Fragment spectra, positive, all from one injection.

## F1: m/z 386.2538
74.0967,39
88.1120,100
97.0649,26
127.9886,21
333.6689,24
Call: Ion formula probably C20H36NO6+. Confidence 0.64. The spectrum may be mixed. Retention 1732 s. Energy setting: 30.
Assigned peaks: 74.0967 = C4H12N+; 88.1120 = C5H14N+; 97.0649 = C6H9O+

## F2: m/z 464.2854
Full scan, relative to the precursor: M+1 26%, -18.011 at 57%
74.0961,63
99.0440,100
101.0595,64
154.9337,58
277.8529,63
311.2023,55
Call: Ion formula probably C22H42NO9+. A better scan would help confirm this. Confidence 0.74. Retention 1735 s. Energy setting: 30.
Assigned peaks: 99.0440 = C5H7O2+; 101.0595 = C5H9O2+

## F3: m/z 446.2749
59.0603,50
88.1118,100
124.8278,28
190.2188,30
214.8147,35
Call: Ion formula probably C22H40NO8+. A better scan would help confirm this. Some main peaks are unassigned, so the spectrum may be mixed. The spectrum may be mixed. Retention 1735 s. Energy setting: 30.

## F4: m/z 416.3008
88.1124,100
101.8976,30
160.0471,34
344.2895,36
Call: Ion formula probably C22H42NO6+. A better scan would help confirm this. Confidence 0.73. The spectrum may be mixed. Retention 1733 s. Energy setting: 30.
Assigned peaks: 88.1124 = C5H14N+

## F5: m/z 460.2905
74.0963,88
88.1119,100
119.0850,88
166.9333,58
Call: Ion formula probably C23H42NO8+. A better scan would help confirm this. Confidence 0.83. The spectrum may be mixed. Retention 1732 s. Energy setting: 30.
Assigned peaks: 74.0963 = C4H12N+; 88.1119 = C5H14N+; 119.0850 = C9H11+

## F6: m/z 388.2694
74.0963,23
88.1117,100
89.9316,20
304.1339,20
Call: Ion formula probably C20H38NO6+. Confidence 0.65. The spectrum may be mixed. Retention 1732 s. Energy setting: 30.
Assigned peaks: 74.0963 = C4H12N+; 88.1117 = C5H14N+

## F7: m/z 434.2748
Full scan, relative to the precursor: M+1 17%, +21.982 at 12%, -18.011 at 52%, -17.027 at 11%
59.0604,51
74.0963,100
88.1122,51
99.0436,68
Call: Ion formula probably C21H40NO8+. A better scan would help confirm this. Confidence 0.83. Retention 1733 s. Energy setting: 30.
Assigned peaks: 74.0963 = C4H12N+; 88.1122 = C5H14N+; 99.0436 = C5H7O2+

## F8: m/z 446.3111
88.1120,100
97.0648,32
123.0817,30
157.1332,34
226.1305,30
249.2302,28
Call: Ion formula probably C23H44NO7+. A better scan would help confirm this. Confidence 0.72. The spectrum may be mixed. Retention 1732 s. Energy setting: 30.
Assigned peaks: 88.1120 = C5H14N+; 97.0648 = C6H9O+

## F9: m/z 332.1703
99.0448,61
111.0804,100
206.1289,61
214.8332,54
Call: Ion formula probably C15H26NO7+. A better scan would help confirm this. Confidence 0.88. The spectrum may be mixed. Retention 1734 s. Energy setting: 30.
Assigned peaks: 99.0448 = C5H7O2+; 111.0804 = C7H11O+; 206.1289 = C13H18O2+•

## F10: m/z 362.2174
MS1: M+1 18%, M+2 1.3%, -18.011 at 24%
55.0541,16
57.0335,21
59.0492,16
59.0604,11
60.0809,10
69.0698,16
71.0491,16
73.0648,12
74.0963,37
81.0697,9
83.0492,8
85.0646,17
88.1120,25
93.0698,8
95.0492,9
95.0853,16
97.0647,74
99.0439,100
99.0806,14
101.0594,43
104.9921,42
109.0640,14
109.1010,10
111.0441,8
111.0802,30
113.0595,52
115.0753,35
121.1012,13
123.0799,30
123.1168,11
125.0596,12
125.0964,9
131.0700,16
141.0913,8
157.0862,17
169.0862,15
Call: Ion formula probably C17H32NO7+. Confidence 0.81. Retention 1735 s. Energy setting: 30.
Assigned peaks: 55.0541 = C4H7+; 57.0335 = C3H5O+; 59.0492 = C3H7O+; 60.0809 = C3H10N+; 69.0698 = C5H9+; 71.0491 = C4H7O+; 73.0648 = C4H9O+; 74.0963 = C4H12N+; 81.0697 = C6H9+; 83.0492 = C5H7O+; 85.0646 = C5H9O+; 88.1120 = C5H14N+; 93.0698 = C7H9+; 95.0492 = C6H7O+; 95.0853 = C7H11+; 97.0647 = C6H9O+; 99.0439 = C5H7O2+; 99.0806 = C6H11O+; 101.0594 = C5H9O2+; 109.0640 = C7H9O+; 109.1010 = C8H13+; 111.0441 = C6H7O2+; 111.0802 = C7H11O+; 113.0595 = C6H9O2+; 115.0753 = C6H11O2+; 121.1012 = C9H13+; 123.0799 = C8H11O+; 123.1168 = C9H15+; 125.0596 = C7H9O2+; 125.0964 = C8H13O+; 131.0700 = C6H11O3+; 141.0913 = C8H13O2+; 157.0862 = C8H13O3+; 169.0862 = C9H13O3+ (loss of C8H19NO4)
Structure candidates for C17H28O7 [M+NH4]+, most likely first: Monic acid A, CC(=CC(=O)O)CC1OCC(CC2OC2C(C)C(C)O)C(O)C1O, p=0.15; not listed, p=0.85

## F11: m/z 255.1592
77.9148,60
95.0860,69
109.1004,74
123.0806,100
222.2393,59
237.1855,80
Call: Ion formula probably C14H23O4+. A better scan would help confirm this. Confidence 0.80. The spectrum may be mixed. Retention 1733 s. Energy setting: 30.
Assigned peaks: 95.0860 = C7H11+ (loss of C7H12O4); 109.1004 = C8H13+ (loss of C6H10O4); 123.0806 = C8H11O+ (loss of C6H12O3)

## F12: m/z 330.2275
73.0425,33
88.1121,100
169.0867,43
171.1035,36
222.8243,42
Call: Ion formula probably C17H32NO5+. Confidence 0.89. The spectrum may be mixed. Retention 1734 s. Energy setting: 30.
Assigned peaks: 88.1121 = C5H14N+; 171.1035 = C12H13N+•

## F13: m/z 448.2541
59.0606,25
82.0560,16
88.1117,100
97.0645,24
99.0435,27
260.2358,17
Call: Small ions: 99.0435 C5H7O2+, 97.0645 C6H9O+, 88.1117 C5H14N+, 59.0606 C2H7N2+. The spectrum may be mixed. Retention 1734 s. Energy setting: 30.

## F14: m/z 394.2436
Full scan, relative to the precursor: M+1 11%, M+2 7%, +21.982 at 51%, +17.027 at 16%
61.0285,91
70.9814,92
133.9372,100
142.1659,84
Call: Ion formula probably C18H36NO8+. Another ion of the same compound would help confirm this. Some main peaks are unassigned, so the spectrum may be mixed. Retention 1732 s. Energy setting: 30.

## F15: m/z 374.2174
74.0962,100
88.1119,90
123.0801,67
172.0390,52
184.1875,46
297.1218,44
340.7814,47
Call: Ion formula probably C18H32NO7+. A better scan would help confirm this. Confidence 0.83. The spectrum may be mixed. Retention 1734 s. Energy setting: 30.
Assigned peaks: 74.0962 = C4H12N+; 88.1119 = C5H14N+; 123.0801 = C8H11O+; 172.0390 = C10H6NO2+

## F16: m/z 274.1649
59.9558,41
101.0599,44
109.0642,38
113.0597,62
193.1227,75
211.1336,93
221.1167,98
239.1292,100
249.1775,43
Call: Likely formula C13H20O5 ([M+NH4]+, ion C13H24NO5+). Confidence 0.96. The spectrum may be mixed. Retention 1732 s. Energy setting: 30.
Assigned peaks: 101.0599 = C5H9O2+ (loss of C8H15NO3); 109.0642 = C7H9O+ (loss of C6H15NO4); 113.0597 = C6H9O2+ (loss of C7H15NO3); 193.1227 = C12H17O2+ (loss of CH7NO3); 221.1167 = C13H17O3+ (loss of 2 H2O + NH3)

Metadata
MS platform: Thermo Orbitrap ID-X Tribrid
Method: positive mode lipidomics, C18
Run type: pooled QC
This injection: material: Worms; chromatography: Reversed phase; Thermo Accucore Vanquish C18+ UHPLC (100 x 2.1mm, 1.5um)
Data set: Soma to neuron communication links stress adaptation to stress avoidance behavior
